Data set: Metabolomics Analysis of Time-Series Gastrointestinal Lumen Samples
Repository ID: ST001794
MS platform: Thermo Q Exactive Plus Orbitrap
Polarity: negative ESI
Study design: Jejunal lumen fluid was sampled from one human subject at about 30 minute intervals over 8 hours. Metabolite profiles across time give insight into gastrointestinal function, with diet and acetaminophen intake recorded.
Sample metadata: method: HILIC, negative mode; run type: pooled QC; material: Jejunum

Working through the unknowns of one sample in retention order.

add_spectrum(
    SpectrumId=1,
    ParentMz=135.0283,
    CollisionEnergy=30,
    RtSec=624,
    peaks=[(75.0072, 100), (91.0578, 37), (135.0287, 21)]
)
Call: Ion formula C4H7O5-; adduct and structure open. This scan alone may not settle the call. Estimated probability 0.96. The spectrum may be mixed.
Peaks: 135.0287 C4H7O5- (precursor); 75.0072 C2H3O3- (loss of C2H4O2)

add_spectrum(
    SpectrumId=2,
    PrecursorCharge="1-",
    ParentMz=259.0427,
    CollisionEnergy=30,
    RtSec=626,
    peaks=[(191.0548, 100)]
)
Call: Likely Quinic acid, O=C(O)C1(O)CC(O)C(O)C(O)C1 (C7H12O6, [M-H+HCOONa]-). Likely class: Organooxygen compounds. Another ion of the same compound would help confirm this. Estimated probability 0.76.
Peaks: 191.0548 C7H11O6- quinate

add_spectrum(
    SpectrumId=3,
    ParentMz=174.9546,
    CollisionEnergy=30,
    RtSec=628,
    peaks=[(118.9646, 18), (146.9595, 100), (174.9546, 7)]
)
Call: Probably not a sample metabolite as such: calcium adduct ion, CaC3H3O6-. This scan alone may not settle the call. Estimated probability 0.87.

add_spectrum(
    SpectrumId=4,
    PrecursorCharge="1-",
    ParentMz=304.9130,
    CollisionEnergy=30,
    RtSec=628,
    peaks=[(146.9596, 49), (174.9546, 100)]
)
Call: Likely inorganic or metal-containing ion. This scan alone may not settle the call. Estimated probability 0.78.

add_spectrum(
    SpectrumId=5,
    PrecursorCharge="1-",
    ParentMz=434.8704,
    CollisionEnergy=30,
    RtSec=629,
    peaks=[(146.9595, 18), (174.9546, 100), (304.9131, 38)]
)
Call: Likely inorganic or metal-containing ion. Estimated probability 0.80.

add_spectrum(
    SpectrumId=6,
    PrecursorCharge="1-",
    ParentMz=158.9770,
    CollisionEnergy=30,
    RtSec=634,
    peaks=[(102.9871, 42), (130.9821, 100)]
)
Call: Probably not a sample metabolite as such: magnesium adduct ion, MgC3H3O6-. This scan alone may not settle the call. Estimated probability 0.84.

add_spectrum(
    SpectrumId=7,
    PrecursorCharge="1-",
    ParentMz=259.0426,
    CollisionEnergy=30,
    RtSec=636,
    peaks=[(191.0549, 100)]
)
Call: Likely Quinic acid, O=C(O)C1(O)CC(O)C(O)C(O)C1 (C7H12O6, [M-H+HCOONa]-). Another ion of the same compound would help confirm this. Estimated probability 0.71.
Peaks: 191.0549 C7H11O6- quinate

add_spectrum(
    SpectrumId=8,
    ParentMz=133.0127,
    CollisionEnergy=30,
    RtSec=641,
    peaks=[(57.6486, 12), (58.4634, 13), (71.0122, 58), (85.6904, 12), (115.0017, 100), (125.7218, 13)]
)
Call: Ion formula C4H5O5-; adduct and structure open. Estimated probability 0.92.
Peaks: 115.0017 C4H3O4- (loss of H2O); 71.0122 C3H3O2- (loss of CH2O3)

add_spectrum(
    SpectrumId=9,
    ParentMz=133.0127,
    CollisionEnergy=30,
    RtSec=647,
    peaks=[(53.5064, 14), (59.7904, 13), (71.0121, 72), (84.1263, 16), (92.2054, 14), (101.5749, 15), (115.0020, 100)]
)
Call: Ion formula C4H5O5-; adduct and structure open. Estimated probability 0.92. The spectrum may be mixed.
Peaks: 115.0020 C4H3O4- (loss of H2O); 71.0121 C3H3O2- (loss of CH2O3)

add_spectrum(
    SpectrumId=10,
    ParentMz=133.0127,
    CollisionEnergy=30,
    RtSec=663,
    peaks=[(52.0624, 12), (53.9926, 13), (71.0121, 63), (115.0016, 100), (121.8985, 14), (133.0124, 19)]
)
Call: Best ion formula, uncertain: C4H5O5-. Estimated probability 0.81. The spectrum may be mixed.
Peaks: 133.0124 C4H5O5- (precursor); 115.0016 C4H3O4- (loss of H2O); 71.0121 C3H3O2- (loss of CH2O3)

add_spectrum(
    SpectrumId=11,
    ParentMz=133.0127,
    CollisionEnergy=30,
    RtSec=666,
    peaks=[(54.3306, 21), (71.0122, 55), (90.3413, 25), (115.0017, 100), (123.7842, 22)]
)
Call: Ion formula C4H5O5-; adduct and structure open. Estimated probability 0.92. The spectrum may be mixed.
Peaks: 115.0017 C4H3O4- (loss of H2O); 71.0122 C3H3O2- (loss of CH2O3)

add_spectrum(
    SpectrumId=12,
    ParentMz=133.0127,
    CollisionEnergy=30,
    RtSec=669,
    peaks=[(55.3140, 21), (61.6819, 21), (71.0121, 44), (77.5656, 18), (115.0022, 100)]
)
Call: Ion formula C4H5O5-; adduct and structure open. Estimated probability 0.92. The spectrum may be mixed.
Peaks: 115.0022 C4H3O4- (loss of H2O); 71.0121 C3H3O2- (loss of CH2O3)

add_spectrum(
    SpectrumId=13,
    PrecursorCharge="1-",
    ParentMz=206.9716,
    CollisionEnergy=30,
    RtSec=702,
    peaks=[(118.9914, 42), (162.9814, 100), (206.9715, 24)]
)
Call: Ion C4F5O4-, likely [M-H]- of C4HF5O4; structure open. This scan alone may not settle the call. Estimated probability 0.70.
Peaks: 206.9715 C4F5O4- (precursor); 162.9814 C3F5O2- (loss of CO2); 118.9914 C2F5- (loss of C2O4)

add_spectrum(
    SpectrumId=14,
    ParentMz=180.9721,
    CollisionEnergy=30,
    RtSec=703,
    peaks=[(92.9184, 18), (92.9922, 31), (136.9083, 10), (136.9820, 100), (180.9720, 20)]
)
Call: Likely inorganic or metal-containing ion. Estimated probability 0.80.

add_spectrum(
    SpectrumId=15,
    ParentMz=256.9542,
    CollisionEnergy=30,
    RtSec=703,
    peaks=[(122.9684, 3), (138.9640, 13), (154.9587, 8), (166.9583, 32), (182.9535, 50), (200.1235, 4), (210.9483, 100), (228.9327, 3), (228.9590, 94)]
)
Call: Likely inorganic or metal-containing ion. Estimated probability 0.80.
